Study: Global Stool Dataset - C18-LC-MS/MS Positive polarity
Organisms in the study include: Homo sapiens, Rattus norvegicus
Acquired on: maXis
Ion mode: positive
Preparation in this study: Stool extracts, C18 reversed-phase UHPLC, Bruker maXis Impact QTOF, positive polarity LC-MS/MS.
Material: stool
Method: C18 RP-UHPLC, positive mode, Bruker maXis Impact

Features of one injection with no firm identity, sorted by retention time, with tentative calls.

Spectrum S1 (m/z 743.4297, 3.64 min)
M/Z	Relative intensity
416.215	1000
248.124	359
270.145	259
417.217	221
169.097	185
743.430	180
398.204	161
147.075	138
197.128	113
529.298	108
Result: Ion C33H59N8O11+, likely [M+H]+ of C33H58N8O11; structure open. Confidence 0.85.

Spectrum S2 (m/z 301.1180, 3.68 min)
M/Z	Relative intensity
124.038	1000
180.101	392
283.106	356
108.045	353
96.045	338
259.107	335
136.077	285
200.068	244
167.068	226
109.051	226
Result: Tentative composition C16H17N2O4+. This scan alone may not settle the call. Confidence 0.59.
Peak formulas, by exact mass: 96.045 = C5H6NO+ | 108.045 = C6H6NO+ | 109.051 = C3H9O4+ | 124.038 = C6H6NO2+ | 136.077 = C8H10NO+ | 180.101 = C10H14NO2+ | 259.107 = C14H15N2O3+ (loss of C2H2O)

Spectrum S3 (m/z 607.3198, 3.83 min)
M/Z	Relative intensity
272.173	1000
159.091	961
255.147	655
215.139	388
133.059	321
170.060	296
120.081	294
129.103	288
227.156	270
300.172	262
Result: Formula: undetermined. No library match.

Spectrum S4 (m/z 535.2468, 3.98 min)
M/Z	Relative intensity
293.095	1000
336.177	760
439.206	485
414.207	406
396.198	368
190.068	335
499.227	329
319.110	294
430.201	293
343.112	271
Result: Neutral losses: 2 H2O to 499.227. Candidate ion formulas, none certain: C30H35N2O7+ (score 0.32, explains 95%). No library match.

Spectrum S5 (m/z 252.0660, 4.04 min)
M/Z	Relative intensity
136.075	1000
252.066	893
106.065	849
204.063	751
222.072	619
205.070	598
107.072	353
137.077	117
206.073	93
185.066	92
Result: Neutral losses: CH4S to 204.063. Candidate ion formulas, none certain: C10H13F3NOS+ (score 0.84, explains 74%); C8H15NO6P+ (score 0.15, explains 62%). Top candidate: [M+H]+ of C10H12F3NOS. Assuming C10H13F3NOS+: main product ions: 204.063 C9H9F3NO+, 136.075 C8H10NO+, 106.065 C7H8N+. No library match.

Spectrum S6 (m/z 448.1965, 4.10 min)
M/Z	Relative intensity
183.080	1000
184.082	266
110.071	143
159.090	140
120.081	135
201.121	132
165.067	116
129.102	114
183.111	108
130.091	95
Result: Tentative composition C23H30NO8+. This scan alone may not settle the call. Confidence 0.58.
Peak formulas, by exact mass: 120.081 = C8H10N+ | 183.080 = C13H11O+

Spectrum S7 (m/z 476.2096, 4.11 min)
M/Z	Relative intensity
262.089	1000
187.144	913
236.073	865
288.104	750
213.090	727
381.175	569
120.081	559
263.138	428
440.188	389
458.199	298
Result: Neutral losses: H2O to 458.199, 2 H2O to 440.188. Candidate ion formulas, none certain: C20H34N3O8S+ (score 0.16, explains 100%). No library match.

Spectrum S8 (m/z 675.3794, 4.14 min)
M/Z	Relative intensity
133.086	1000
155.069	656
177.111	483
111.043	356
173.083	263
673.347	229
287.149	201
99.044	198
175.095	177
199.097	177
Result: Ion C30H59O16+, likely [M+H]+ of C30H58O16; structure open. Confidence 0.83.
Peak formulas, by exact mass: 99.044 = C5H7O2+ | 111.043 = C6H7O2+ | 133.086 = C6H13O3+ | 155.069 = C8H11O3+ | 173.083 = C8H13O4+ | 177.111 = C8H17O4+ | 199.097 = C10H15O4+ | 287.149 = C14H23O6+
Chance of each structure for C30H58O16 [M+H]+: O=C(CCCCC(=O)OCCOCCOCCOCCOCCOCCO)OCCOCCOCCOCCOCCOCCO (in silico) (0.06) | O=C(O)CCCCC(=O)OCCOCCOCCOCCOCCOCCOCCOCCOCCOCCOCCOCCO (0.03) | OCCOCCOCCOCCOCCOCCOC1COC2C(OCCOCCOCCOCCOCCOCCO)COC12 (in silico) (0.03) | not listed (0.88)

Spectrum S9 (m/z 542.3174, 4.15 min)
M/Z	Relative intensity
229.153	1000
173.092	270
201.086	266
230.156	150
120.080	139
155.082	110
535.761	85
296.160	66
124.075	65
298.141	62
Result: Ion C25H44N5O8+, likely [M+H]+ of C25H43N5O8; structure open. This scan alone may not settle the call. Confidence 0.91.
Peak formulas, by exact mass: 120.080 = C8H10N+ | 155.082 = C7H11N2O2+ | 298.141 = C13H20N3O5+

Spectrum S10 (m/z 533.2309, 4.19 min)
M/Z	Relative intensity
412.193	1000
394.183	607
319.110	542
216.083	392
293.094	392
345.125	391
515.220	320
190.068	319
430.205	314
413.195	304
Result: Neutral losses: H2O to 515.220. Candidate ion formulas, none certain: C22H37N4O9S+ (score 0.13, explains 100%). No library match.

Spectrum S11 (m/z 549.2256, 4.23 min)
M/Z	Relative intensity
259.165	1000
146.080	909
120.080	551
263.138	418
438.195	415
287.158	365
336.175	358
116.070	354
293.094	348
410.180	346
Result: Fragments with one fitting formula: 146.080 C6H12NO3+, 116.070 C5H10NO2+. Formula: undetermined. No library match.

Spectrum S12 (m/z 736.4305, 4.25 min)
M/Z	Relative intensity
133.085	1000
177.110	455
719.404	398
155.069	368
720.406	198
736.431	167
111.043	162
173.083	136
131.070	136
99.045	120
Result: Ion C32H66NO17+, likely [M+NH4]+ of C32H62O17; structure open. This scan alone may not settle the call. Confidence 0.75.
Peak formulas, by exact mass: 99.045 = C5H7O2+ | 111.043 = C6H7O2+ | 131.070 = C6H11O3+ | 155.069 = C8H11O3+ | 719.404 = C32H63O17+ (loss of NH3) | 736.431 = C32H66NO17+ (precursor)

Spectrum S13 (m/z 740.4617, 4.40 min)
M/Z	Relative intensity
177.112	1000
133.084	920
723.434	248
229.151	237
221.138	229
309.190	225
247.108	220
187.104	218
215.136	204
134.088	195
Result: Tentative composition C32H70NO17+. This scan alone may not settle the call.

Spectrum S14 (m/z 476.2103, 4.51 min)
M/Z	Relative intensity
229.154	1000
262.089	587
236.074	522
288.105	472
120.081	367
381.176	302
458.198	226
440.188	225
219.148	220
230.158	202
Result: Neutral losses: H2O to 458.198, 2 H2O to 440.188. Candidate ion formulas, none certain: C20H34N3O8S+ (score 0.16, explains 100%). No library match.

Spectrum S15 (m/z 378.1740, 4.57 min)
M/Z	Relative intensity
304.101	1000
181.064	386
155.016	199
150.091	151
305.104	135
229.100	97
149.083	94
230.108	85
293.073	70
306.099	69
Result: Ion C20H28NO4S+, likely [M+H]+ of C20H27NO4S; structure open. This scan alone may not settle the call. Confidence 0.88.
Peak formulas, by exact mass: 149.083 = C6H13O4+ | 150.091 = C9H12NO+ | 155.016 = C7H7O2S+ | 229.100 = C18H13+ | 304.101 = C16H18NO3S+ (loss of C4H10O)
